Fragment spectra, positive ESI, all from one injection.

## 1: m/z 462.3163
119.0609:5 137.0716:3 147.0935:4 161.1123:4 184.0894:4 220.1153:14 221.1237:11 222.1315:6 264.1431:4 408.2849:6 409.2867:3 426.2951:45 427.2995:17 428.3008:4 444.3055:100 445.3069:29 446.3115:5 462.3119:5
Losses from the precursor: H2O to 444.3055, 2 H2O to 426.2951. Tentative formulas, best first: C26H44N3O2S+, score 0.31. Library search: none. Observed at 3.3 min.

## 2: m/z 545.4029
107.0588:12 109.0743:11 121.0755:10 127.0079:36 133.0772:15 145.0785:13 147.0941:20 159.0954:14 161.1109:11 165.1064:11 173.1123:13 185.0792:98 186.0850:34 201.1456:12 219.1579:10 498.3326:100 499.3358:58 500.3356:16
Fragments with one fitting formula: 121.0755 C7H9N2+. Formula: undetermined. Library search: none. Observed at 3.3 min.

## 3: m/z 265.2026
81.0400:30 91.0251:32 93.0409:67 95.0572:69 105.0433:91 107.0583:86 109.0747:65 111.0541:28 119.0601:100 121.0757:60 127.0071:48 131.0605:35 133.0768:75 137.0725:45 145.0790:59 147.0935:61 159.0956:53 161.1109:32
Fragments with one fitting formula: 121.0757 C7H9N2+, 119.0601 C7H7N2+. Formula: undetermined. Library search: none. Observed at 3.4 min.

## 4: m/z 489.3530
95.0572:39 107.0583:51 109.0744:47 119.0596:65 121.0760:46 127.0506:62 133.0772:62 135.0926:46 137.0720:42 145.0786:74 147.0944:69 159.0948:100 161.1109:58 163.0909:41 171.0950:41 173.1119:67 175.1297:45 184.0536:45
Fragments with one fitting formula: 121.0760 C7H9N2+, 119.0596 C7H7N2+. Formula: undetermined. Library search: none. Observed at 3.4 min.

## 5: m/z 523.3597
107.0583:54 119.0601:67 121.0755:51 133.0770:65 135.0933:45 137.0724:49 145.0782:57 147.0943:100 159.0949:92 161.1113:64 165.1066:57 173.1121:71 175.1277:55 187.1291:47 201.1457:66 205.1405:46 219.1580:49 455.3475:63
Fragments with one fitting formula: 121.0755 C7H9N2+, 119.0601 C7H7N2+. Formula: undetermined. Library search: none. Observed at 3.5 min.

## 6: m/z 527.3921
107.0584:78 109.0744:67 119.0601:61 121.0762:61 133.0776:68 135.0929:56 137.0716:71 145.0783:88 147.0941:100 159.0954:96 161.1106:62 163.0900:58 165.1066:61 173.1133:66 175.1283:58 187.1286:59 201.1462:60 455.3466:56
Fragments with one fitting formula: 121.0762 C7H9N2+, 119.0601 C7H7N2+. Formula: undetermined. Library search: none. Observed at 3.5 min.

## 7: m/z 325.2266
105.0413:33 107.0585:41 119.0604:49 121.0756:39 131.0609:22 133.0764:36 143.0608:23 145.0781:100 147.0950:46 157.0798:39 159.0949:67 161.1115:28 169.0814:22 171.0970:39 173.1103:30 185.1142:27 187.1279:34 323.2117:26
Fragments with one fitting formula: 143.0608 C9H7N2+, 133.0764 C8H9N2+, 131.0609 C8H7N2+, 121.0756 C7H9N2+, 119.0604 C7H7N2+. Formula: undetermined. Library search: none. Observed at 3.5 min.

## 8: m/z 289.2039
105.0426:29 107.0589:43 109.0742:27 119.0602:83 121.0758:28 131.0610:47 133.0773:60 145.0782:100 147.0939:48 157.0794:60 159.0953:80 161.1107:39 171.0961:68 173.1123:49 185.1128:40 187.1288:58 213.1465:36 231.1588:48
Fragments with one fitting formula: 121.0758 C7H9N2+, 119.0602 C7H7N2+. Formula: undetermined. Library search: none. Observed at 3.5 min.

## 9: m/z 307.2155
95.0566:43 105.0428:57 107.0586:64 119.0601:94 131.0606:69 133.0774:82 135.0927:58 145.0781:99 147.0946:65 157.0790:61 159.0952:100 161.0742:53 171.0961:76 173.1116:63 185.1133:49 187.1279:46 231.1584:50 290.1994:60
Fragments with one fitting formula: 131.0606 C8H7N2+, 119.0601 C7H7N2+. Formula: undetermined. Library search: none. Observed at 3.6 min.

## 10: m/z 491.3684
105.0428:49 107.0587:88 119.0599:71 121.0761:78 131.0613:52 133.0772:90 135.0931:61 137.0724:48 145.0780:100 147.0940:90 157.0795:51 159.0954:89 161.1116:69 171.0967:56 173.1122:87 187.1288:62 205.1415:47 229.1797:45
Fragments with one fitting formula: 121.0761 C7H9N2+, 119.0599 C7H7N2+. Formula: undetermined. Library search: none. Observed at 3.6 min.

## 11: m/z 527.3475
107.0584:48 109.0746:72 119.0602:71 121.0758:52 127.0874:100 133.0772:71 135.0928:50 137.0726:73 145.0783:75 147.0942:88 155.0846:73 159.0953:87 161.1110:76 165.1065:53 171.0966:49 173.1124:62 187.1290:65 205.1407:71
Fragments with one fitting formula: 127.0874 C6H11N2O+, 121.0758 C7H9N2+, 119.0602 C7H7N2+. Formula: undetermined. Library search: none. Observed at 3.7 min.

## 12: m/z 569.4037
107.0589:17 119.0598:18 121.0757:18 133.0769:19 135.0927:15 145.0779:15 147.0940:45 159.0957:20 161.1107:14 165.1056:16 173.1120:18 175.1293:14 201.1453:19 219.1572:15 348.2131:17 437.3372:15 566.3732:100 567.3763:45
Fragments with one fitting formula: 121.0757 C7H9N2+, 119.0598 C7H7N2+. Formula: undetermined. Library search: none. Observed at 3.7 min.

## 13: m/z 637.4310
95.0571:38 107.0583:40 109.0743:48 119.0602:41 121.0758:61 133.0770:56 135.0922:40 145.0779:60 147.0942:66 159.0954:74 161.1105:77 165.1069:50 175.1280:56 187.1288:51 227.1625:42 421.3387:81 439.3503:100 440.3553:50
Fragments with one fitting formula: 121.0758 C7H9N2+, 119.0602 C7H7N2+. Formula: undetermined. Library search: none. Observed at 3.8 min.

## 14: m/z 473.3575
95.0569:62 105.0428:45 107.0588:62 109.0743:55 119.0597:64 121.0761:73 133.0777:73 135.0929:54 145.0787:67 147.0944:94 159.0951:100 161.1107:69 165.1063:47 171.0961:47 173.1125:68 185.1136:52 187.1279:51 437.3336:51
Losses from the precursor: 2 H2O to 437.3336. Fragments with one fitting formula: 121.0761 C7H9N2+, 119.0597 C7H7N2+. Tentative formulas, best first: C29H49N2OS+, score 0.11. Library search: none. Observed at 3.8 min.

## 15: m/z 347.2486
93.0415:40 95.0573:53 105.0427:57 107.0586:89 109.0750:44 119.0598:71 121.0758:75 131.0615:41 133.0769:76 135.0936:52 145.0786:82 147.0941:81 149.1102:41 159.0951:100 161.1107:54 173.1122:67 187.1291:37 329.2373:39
Losses from the precursor: H2O to 329.2373. Fragments with one fitting formula: 121.0758 C7H9N2+, 119.0598 C7H7N2+. Formula: undetermined. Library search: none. Observed at 3.9 min.

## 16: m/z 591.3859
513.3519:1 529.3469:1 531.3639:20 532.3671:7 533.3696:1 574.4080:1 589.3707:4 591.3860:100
Losses from the precursor: C2H4O2 to 531.3639. Tentative formulas, best first: C41H51O3+, score 0.45. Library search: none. Observed at 4.0 min.

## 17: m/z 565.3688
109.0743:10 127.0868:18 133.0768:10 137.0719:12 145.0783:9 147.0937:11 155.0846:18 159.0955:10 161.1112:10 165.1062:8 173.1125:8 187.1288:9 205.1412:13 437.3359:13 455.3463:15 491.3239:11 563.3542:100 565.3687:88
Fragments with one fitting formula: 127.0868 C6H11N2O+. Formula: undetermined. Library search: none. Observed at 4.0 min.

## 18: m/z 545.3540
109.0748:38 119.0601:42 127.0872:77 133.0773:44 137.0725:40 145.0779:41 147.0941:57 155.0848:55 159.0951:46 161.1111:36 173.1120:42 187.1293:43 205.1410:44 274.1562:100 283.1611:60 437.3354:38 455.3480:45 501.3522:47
Fragments with one fitting formula: 155.0848 C12H11+, 127.0872 C6H11N2O+, 119.0601 C7H7N2+. Formula: undetermined. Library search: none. Observed at 4.0 min.

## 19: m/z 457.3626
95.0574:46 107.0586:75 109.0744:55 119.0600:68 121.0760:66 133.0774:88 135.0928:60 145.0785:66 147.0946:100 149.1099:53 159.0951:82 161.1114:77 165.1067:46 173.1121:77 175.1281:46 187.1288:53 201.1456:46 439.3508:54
Losses from the precursor: H2O to 439.3508. Fragments with one fitting formula: 121.0760 C7H9N2+, 119.0600 C7H7N2+. Formula: undetermined. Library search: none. Observed at 4.2 min.

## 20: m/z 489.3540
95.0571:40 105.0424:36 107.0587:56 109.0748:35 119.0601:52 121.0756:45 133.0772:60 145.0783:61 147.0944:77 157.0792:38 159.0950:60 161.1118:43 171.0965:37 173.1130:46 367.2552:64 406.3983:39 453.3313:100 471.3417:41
Losses from the precursor: H2O to 471.3417, 2 H2O to 453.3313. Fragments with one fitting formula: 121.0756 C7H9N2+, 119.0601 C7H7N2+. Formula: undetermined. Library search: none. Observed at 4.3 min.

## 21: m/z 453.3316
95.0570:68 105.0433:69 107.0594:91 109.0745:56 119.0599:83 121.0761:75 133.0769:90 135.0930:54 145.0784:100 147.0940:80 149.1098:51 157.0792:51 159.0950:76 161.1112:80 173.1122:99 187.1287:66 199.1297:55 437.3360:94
Fragments with one fitting formula: 121.0761 C7H9N2+, 119.0599 C7H7N2+. Formula: undetermined. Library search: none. Observed at 4.3 min.

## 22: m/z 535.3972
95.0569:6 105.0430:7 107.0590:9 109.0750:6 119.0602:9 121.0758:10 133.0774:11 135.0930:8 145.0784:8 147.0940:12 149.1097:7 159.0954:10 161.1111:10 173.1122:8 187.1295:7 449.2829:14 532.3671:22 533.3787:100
Fragments with one fitting formula: 121.0758 C7H9N2+, 119.0602 C7H7N2+. Formula: undetermined. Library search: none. Observed at 4.4 min.

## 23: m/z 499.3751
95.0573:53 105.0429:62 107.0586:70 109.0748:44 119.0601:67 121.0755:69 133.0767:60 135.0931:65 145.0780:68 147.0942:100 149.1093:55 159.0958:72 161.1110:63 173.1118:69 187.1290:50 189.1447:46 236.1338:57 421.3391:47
Fragments with one fitting formula: 121.0755 C7H9N2+, 119.0601 C7H7N2+. Formula: undetermined. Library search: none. Observed at 4.4 min.

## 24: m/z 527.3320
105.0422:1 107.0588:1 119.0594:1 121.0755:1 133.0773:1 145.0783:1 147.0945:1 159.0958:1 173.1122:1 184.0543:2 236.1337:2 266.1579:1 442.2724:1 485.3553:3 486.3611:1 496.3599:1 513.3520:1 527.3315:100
Fragments with one fitting formula: 121.0755 C7H9N2+. Formula: undetermined. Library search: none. Observed at 4.4 min.

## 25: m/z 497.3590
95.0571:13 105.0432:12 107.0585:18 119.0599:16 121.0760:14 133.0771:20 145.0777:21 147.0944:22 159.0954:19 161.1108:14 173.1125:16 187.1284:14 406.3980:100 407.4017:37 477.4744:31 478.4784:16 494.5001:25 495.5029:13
Fragments with one fitting formula: 121.0760 C7H9N2+, 119.0599 C7H7N2+. Formula: undetermined. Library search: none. Observed at 4.5 min.

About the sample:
Organism: Cortinarius causticus
Acquired on: impact HD
Material: mushroom fruiting body tissue
Setting: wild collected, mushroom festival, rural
Extract: methanol
Project: Mount Pisgah Mushrooms 2019 Samples
